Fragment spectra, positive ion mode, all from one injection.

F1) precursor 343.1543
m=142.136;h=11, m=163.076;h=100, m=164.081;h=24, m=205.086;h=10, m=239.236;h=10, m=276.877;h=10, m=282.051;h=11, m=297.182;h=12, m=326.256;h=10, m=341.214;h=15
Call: Likely Di(propylene glycol) dibenzoate, CC(COCC(C)OC(=O)c1ccccc1)OC(=O)c1ccccc1 (C20H22O5, [M+H]+). Eluted at 6.1 min.
Structure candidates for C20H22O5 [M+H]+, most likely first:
  Di(propylene glycol) dibenzoate, CC(COCC(C)OC(=O)c1ccccc1)OC(=O)c1ccccc1 (0.80)
  2-(2-benzoyloxypropoxy)propyl benzoate, CC(COC(=O)c1ccccc1)OCC(C)OC(=O)c1ccccc1 (0.04)
  other (0.16)
Assigned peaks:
  m/z 205.086 C12H13O3+
  m/z 163.076 C10H11O2+ (*CC(C)OC(=O)c1ccccc1)

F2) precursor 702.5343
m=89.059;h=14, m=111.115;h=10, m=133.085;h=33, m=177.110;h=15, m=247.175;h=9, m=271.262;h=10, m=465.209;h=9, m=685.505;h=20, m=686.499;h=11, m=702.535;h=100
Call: Best ion formula, uncertain: C35H76NO12+. A better scan would help confirm this. Eluted at 7.1 min.

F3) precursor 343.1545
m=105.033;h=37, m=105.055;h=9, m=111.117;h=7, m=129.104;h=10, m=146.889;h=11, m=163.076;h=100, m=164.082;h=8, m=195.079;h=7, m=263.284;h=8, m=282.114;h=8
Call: Tentatively Di(propylene glycol) dibenzoate, CC(COCC(C)OC(=O)c1ccccc1)OC(=O)c1ccccc1 (C20H22O5, [M+H]+). Eluted at 6.1 min.
Structure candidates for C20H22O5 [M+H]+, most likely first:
  Di(propylene glycol) dibenzoate, CC(COCC(C)OC(=O)c1ccccc1)OC(=O)c1ccccc1 (0.51)
  2-(2-benzoyloxypropoxy)propyl benzoate, CC(COC(=O)c1ccccc1)OCC(C)OC(=O)c1ccccc1 (0.08)
  3-(3-benzoyloxypropoxy)propyl benzoate, O=C(OCCCOCCCOC(=O)c1ccccc1)c1ccccc1 (0.08)
  other (0.33)
Assigned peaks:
  m/z 195.079 C14H11O+
  m/z 163.076 C10H11O2+
  m/z 111.117 C8H15+
  m/z 105.055 C4H9O3+
  m/z 105.033 C7H5O+

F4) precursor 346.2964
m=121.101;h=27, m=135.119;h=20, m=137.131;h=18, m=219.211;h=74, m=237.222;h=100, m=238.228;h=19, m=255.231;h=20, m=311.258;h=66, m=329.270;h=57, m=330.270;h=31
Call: C19H40NO4+; most likely C19H36O4 as [M+NH4]+. No structure assigned. Likely class: Glycerolipids. Eluted at 7.0 min.
Assigned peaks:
  m/z 329.270 C19H37O4+ (loss of NH3)
  m/z 311.258 C19H35O3+ (loss of H2O + NH3)
  m/z 255.231 C16H31O2+ (loss of C3H9NO2)
  m/z 237.222 C16H29O+
  m/z 219.211 C16H27+
  m/z 137.131 C10H17+
  m/z 121.101 C9H13+

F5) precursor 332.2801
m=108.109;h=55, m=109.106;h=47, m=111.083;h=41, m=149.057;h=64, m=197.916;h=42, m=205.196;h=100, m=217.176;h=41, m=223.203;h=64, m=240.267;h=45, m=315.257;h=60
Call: Best ion formula, uncertain: C18H38NO4+. A better scan would help confirm this. Some main peaks are unassigned, so the spectrum may be mixed. Eluted at 6.7 min.

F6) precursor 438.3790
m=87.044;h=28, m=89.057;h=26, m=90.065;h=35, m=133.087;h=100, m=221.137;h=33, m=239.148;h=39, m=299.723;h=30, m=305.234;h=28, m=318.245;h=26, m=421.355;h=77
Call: The ion is C23H52NO6+. A better scan would help confirm this. Some main peaks are unassigned, so the spectrum may be mixed. Eluted at 7.1 min.

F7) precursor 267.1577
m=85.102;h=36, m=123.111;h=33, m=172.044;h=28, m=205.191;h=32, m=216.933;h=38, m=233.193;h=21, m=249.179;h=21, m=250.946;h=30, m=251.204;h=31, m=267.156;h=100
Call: Best ion formula, uncertain: C13H24NaO4+. Another ion of the same compound would help confirm this. Some main peaks are unassigned, so the spectrum may be mixed. Eluted at 5.9 min.

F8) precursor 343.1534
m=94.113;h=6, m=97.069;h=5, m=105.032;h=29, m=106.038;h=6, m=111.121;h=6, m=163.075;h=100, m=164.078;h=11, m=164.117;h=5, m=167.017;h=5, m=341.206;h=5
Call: Tentatively Di(propylene glycol) dibenzoate, CC(COCC(C)OC(=O)c1ccccc1)OC(=O)c1ccccc1 (C20H22O5, [M+H]+). A better scan would help confirm this. Eluted at 6.1 min.
Structure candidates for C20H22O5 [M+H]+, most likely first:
  Di(propylene glycol) dibenzoate, CC(COCC(C)OC(=O)c1ccccc1)OC(=O)c1ccccc1 (0.56)
  2-(2-benzoyloxypropoxy)propyl benzoate, CC(COC(=O)c1ccccc1)OCC(C)OC(=O)c1ccccc1 (0.07)
  3-(3-benzoyloxypropoxy)propyl benzoate, O=C(OCCCOCCCOC(=O)c1ccccc1)c1ccccc1 (0.05)
  other (0.32)
Assigned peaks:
  m/z 163.075 C10H11O2+
  m/z 105.032 C7H5O+

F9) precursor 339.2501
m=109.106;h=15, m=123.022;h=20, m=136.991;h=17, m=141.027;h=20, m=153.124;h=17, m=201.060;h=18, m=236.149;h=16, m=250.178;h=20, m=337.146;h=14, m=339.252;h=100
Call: Best ion formula, uncertain: C18H36NaO4+. Another ion of the same compound would help confirm this. Eluted at 7.1 min.

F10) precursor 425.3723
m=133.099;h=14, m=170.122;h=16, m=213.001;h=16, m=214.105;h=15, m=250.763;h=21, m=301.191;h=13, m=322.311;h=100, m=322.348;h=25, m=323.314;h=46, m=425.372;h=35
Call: Best ion formula, uncertain: C25H49N2O3+. Eluted at 6.2 min.

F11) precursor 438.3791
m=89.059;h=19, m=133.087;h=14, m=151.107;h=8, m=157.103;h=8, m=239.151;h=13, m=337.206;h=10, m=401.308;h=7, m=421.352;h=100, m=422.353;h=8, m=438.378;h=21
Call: Best ion formula, uncertain: C23H52NO6+. Another ion of the same compound would help confirm this. Eluted at 7.3 min.
Assigned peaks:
  m/z 438.378 C23H52NO6+ precursor
  m/z 421.352 C23H49O6+ (loss of NH3)

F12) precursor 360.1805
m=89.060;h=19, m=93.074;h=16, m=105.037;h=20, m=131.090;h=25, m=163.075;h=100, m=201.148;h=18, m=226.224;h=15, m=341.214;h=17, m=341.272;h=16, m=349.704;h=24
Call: The ion is C20H26NO5+. A better scan would help confirm this. Eluted at 6.2 min.

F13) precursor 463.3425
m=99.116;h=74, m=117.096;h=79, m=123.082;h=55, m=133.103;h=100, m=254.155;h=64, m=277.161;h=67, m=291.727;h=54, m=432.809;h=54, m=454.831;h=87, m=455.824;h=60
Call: Best ion formula, uncertain: C28H47O5+. A better scan would help confirm this. Some main peaks are unassigned, so the spectrum may be mixed. Eluted at 6.7 min.

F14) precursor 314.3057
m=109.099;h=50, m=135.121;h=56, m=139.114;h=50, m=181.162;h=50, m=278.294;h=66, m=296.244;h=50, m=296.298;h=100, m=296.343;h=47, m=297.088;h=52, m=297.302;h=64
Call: Best ion formula, uncertain: C19H40NO2+. Some main peaks are unassigned, so the spectrum may be mixed. Eluted at 5.9 min.

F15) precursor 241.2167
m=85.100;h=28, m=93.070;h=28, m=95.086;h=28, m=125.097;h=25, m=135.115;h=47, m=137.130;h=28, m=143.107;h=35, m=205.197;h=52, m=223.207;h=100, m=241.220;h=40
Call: The ion is C15H29O2+. Eluted at 7.1 min.

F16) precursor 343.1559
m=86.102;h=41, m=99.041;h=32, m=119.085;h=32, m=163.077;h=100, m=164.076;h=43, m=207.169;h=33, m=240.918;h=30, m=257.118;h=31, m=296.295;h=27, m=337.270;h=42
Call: The ion is C20H23O5+. A better scan would help confirm this. Some main peaks are unassigned, so the spectrum may be mixed. Eluted at 6.2 min.

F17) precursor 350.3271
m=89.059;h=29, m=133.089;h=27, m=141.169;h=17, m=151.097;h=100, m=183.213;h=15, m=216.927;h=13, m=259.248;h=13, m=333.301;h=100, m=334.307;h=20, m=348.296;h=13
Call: Best ion formula, uncertain: C19H44NO4+. Eluted at 7.3 min.
Structure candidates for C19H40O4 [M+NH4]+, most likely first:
  2-[2-(2-tridecoxyethoxy)ethoxy]ethanol, CCCCCCCCCCCCCOCCOCCOCCO (0.49)
  other (0.51)
Assigned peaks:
  m/z 333.301 C19H41O4+ (loss of NH3)
  m/z 151.097 C6H15O4+

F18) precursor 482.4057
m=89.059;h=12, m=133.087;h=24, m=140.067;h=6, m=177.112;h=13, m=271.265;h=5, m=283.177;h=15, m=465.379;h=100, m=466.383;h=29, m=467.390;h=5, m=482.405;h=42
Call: C25H56NO7+; most likely C25H52O7 as [M+NH4]+. No structure assigned. Likely class: Organooxygen compounds. Eluted at 7.3 min.
Structure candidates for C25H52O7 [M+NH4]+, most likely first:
  CCCCCCCCCCCCCOCCOCCOCCOCCOCCOCCO (0.33)
  CC(C)CCCCCCCCCCOCCOCCOCCOCCOCCOCCO (0.15)
  other (0.52)
Assigned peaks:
  m/z 482.405 C25H56NO7+ precursor
  m/z 465.379 C25H53O7+ (loss of NH3)
  m/z 283.177 C12H27O7+

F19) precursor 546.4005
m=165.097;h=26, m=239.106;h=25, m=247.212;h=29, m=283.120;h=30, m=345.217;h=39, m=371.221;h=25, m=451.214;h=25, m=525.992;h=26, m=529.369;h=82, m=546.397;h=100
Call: Best ion formula, uncertain: C29H56NO8+. A better scan would help confirm this. Eluted at 6.7 min.

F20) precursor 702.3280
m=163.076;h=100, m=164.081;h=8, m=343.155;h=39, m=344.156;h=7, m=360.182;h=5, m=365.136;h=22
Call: C40H48NO10+; most likely C20H22O5 as [2M+NH4]+. No structure assigned. Another ion of the same compound would help confirm this. Eluted at 6.3 min.
Assigned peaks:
  m/z 365.136 C22H21O5+
  m/z 360.182 C20H26NO5+
  m/z 343.155 C20H23O5+
  m/z 163.076 C10H11O2+

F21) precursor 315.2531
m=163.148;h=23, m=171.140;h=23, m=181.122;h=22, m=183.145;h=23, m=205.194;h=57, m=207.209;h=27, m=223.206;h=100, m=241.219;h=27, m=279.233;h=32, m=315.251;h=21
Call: C18H35O4+; most likely C18H34O4 as [M+H]+. No structure assigned. Eluted at 6.6 min.

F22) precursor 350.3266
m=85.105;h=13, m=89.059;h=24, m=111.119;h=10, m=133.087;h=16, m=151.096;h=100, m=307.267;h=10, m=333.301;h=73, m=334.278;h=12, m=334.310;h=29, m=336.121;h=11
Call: [M+NH4]+ of C19H40O4; a weak lead is 2-[2-(2-tridecoxyethoxy)ethoxy]ethanol, CCCCCCCCCCCCCOCCOCCOCCO or something close to it. Eluted at 7.3 min.
Structure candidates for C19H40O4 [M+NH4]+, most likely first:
  2-[2-(2-tridecoxyethoxy)ethoxy]ethanol, CCCCCCCCCCCCCOCCOCCOCCO (0.51)
  other (0.49)
Assigned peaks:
  m/z 333.301 C19H41O4+ (loss of NH3)
  m/z 151.096 C6H15O4+

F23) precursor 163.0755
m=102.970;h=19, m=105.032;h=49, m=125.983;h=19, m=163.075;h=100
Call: Best ion formula, uncertain: C10H11O2+. May be an in-source fragment. Eluted at 6.2 min.
Assigned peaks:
  m/z 163.075 C10H11O2+ precursor
  m/z 105.032 C7H5O+ (loss of C3H6O)

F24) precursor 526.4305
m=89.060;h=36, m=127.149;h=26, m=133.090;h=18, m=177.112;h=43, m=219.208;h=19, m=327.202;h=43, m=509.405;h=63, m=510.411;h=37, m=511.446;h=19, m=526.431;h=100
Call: Best ion formula, uncertain: C27H60NO8+. A better scan would help confirm this. Eluted at 7.0 min.

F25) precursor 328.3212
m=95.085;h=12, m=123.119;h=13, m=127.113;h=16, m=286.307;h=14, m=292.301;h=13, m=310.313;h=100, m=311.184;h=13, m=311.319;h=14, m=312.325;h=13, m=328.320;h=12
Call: Best ion formula, uncertain: C20H42NO2+. Eluted at 6.3 min.

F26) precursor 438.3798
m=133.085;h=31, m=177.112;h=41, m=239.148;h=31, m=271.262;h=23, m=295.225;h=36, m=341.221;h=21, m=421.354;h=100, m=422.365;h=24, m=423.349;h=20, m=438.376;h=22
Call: The ion is C23H52NO6+. A better scan would help confirm this. Some main peaks are unassigned, so the spectrum may be mixed. Eluted at 7.1 min.

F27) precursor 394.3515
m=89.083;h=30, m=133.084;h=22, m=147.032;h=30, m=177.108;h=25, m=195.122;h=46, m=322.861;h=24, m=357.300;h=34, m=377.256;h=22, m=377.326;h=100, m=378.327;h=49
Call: The ion is C21H48NO5+. A better scan would help confirm this. Some main peaks are unassigned, so the spectrum may be mixed. Eluted at 7.1 min.

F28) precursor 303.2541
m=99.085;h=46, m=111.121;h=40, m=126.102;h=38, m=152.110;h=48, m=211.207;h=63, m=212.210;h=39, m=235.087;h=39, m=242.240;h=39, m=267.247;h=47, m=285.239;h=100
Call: Best ion formula, uncertain: C17H35O4+. Some main peaks are unassigned, so the spectrum may be mixed. Eluted at 6.8 min.

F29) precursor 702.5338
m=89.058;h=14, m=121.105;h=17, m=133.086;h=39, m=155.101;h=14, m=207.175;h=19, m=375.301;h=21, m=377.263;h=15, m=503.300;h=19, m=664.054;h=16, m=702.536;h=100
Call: Best ion formula, uncertain: C35H76NO12+. A better scan would help confirm this. Eluted at 7.0 min.

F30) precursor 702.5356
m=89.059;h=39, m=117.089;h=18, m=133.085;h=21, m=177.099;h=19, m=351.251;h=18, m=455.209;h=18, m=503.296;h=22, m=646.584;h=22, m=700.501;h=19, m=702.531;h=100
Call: Best ion formula, uncertain: C35H76NO12+. A better scan would help confirm this. Eluted at 7.0 min.

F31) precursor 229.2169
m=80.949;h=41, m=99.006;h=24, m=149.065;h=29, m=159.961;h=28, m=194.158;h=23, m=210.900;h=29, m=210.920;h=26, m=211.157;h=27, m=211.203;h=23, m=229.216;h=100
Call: The ion is C14H29O2+. A better scan would help confirm this. Some main peaks are unassigned, so the spectrum may be mixed. Eluted at 7.3 min.

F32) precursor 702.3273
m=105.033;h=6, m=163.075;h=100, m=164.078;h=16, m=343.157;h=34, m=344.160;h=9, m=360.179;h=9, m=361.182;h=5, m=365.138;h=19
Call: [2M+NH4]+ of C20H22O5; a weak lead is Di(propylene glycol) dibenzoate, CC(COCC(C)OC(=O)c1ccccc1)OC(=O)c1ccccc1 or something close to it. Another ion of the same compound would help confirm this. Eluted at 6.3 min.
Assigned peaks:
  m/z 365.138 C22H21O5+
  m/z 360.179 C20H26NO5+
  m/z 163.075 C10H11O2+
  m/z 105.033 C7H5O+

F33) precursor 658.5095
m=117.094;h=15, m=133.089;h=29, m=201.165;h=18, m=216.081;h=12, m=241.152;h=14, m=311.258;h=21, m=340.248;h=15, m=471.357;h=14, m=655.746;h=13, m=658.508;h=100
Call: Best ion formula, uncertain: C33H72NO11+. A better scan would help confirm this. Eluted at 7.0 min.

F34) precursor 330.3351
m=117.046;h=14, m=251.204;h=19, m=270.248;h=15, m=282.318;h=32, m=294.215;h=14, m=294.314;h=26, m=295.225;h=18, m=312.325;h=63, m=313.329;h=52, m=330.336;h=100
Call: Best ion formula, uncertain: C20H44NO2+. Eluted at 6.4 min.

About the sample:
Organism: Homo sapiens
MS platform: maXis
Treatment: personal products resumed
Time: week 9
Clinical group: healthy
Material: skin swab, Face
Method: C18 positive ESI, maXis Q-TOF
Title: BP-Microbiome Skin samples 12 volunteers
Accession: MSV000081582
